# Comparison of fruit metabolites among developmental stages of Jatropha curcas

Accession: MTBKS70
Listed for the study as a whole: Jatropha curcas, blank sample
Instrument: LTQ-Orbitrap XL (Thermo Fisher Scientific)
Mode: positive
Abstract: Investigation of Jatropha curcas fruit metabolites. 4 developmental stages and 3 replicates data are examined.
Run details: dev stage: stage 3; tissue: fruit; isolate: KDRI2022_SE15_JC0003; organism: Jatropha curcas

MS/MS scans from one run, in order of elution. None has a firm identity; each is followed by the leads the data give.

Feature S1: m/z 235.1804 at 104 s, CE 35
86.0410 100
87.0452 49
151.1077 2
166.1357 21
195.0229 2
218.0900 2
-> Tentative composition C14H23N2O+. Some main peaks are unassigned, so the spectrum may be mixed.

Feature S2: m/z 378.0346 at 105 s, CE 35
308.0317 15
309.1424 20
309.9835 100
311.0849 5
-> Likely inorganic or metal-containing ion. This scan alone may not settle the call.

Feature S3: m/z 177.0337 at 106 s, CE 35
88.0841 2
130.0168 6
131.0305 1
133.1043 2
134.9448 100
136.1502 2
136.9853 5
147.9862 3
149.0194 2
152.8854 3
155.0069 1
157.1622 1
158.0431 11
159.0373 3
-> Likely inorganic or metal-containing ion. This scan alone may not settle the call.

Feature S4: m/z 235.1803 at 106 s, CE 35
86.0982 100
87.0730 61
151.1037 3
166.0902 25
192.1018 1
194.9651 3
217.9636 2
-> Tentative composition C14H23N2O+. Some main peaks are unassigned, so the spectrum may be mixed.

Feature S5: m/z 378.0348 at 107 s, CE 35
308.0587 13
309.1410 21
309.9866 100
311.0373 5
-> Likely inorganic or metal-containing ion. This scan alone may not settle the call.

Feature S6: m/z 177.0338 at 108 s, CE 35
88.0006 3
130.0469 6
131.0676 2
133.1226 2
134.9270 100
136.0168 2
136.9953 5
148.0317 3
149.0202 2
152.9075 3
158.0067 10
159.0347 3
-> Likely inorganic or metal-containing ion.

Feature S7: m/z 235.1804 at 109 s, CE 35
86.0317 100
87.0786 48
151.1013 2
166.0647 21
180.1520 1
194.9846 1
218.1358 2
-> Tentative composition C14H23N2O+. Some main peaks are unassigned, so the spectrum may be mixed.

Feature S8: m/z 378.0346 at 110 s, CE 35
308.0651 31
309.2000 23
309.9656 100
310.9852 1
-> Likely inorganic or metal-containing ion. This scan alone may not settle the call.

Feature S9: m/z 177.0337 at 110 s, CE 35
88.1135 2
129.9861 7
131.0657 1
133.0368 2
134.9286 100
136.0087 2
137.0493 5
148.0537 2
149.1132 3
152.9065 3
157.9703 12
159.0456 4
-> Likely inorganic or metal-containing ion.

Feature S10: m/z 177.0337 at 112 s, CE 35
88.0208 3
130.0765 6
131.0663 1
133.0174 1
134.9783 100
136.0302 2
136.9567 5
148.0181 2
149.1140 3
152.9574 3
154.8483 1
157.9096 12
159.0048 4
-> Likely inorganic or metal-containing ion. This scan alone may not settle the call.

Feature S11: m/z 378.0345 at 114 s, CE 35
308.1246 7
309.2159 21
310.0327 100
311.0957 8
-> Likely inorganic or metal-containing ion. This scan alone may not settle the call.

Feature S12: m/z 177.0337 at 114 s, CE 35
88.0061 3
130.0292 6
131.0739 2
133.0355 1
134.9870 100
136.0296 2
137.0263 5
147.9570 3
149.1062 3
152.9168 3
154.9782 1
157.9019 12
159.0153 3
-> Likely inorganic or metal-containing ion. This scan alone may not settle the call.

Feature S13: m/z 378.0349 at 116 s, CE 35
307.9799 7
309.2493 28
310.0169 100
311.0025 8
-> Likely inorganic or metal-containing ion. This scan alone may not settle the call.

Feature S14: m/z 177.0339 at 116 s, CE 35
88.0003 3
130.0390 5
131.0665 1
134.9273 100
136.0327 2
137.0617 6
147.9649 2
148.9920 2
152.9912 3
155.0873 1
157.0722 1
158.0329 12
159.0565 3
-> Likely inorganic or metal-containing ion. This scan alone may not settle the call.

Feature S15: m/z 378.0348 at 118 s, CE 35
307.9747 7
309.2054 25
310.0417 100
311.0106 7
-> Likely inorganic or metal-containing ion. This scan alone may not settle the call.
